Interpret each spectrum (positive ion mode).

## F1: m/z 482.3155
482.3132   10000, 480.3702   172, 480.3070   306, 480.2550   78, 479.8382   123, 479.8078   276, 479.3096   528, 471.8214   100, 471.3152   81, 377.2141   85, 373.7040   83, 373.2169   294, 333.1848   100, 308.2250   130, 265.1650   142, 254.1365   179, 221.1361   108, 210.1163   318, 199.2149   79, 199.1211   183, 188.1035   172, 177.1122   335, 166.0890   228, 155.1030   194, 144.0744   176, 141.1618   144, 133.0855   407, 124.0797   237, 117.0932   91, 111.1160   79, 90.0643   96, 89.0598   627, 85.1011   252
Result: Small ions: 89.0598 C4H9O2+, 85.1011 C6H13+. Often a marker: 89.0598 (polyethylene glycol unit); isomers are possible. Elutes at 6.9 min.

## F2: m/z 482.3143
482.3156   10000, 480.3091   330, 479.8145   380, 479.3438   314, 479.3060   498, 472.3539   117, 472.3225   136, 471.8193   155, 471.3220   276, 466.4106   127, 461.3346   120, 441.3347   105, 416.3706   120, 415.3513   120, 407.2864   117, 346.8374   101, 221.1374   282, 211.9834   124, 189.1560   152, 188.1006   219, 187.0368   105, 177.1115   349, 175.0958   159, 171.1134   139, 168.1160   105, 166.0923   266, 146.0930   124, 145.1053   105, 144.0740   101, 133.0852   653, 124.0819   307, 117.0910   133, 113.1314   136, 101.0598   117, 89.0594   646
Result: Small ions: 117.0910 C6H13O2+, 101.0598 C5H9O2+, 89.0594 C4H9O2+. Often a marker: 89.0594 (polyethylene glycol unit); isomers are possible. Elutes at 7.0 min.

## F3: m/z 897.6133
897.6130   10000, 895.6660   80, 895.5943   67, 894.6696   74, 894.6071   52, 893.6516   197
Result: Tentative composition C44H90NaO16+. Another ion of the same compound would help confirm this. Elutes at 7.0 min.

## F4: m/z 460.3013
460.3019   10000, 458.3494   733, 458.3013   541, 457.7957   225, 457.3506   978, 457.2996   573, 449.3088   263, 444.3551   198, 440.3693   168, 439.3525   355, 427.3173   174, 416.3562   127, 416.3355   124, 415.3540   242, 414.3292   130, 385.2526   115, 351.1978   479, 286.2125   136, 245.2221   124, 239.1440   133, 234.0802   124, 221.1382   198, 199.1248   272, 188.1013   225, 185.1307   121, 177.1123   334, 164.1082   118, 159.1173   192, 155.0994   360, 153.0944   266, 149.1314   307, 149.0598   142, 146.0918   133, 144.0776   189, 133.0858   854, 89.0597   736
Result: Small ions: 159.1173 C12H15+, 146.0918 C5H12N3O2+, 133.0858 C6H13O3+, 89.0597 C4H9O2+. Often a marker: 133.0858 (polyethylene glycol unit), 89.0597 (polyethylene glycol unit); isomers are possible. Elutes at 7.0 min.

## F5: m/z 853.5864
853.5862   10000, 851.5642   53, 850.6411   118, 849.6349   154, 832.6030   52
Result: Tentative composition C42H86NaO15+. Another ion of the same compound would help confirm this. Elutes at 7.0 min.

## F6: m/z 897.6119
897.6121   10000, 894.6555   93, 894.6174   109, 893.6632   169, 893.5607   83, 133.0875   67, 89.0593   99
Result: Tentative composition C44H90NaO16+. Another ion of the same compound would help confirm this. Elutes at 7.0 min.

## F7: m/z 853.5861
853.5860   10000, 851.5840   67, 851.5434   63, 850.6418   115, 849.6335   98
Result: Tentative composition C42H86NaO15+. Another ion of the same compound would help confirm this. Elutes at 7.0 min.

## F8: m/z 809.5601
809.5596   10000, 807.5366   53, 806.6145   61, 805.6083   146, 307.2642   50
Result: Tentative composition C40H82NaO14+. Another ion of the same compound would help confirm this. Elutes at 7.0 min.
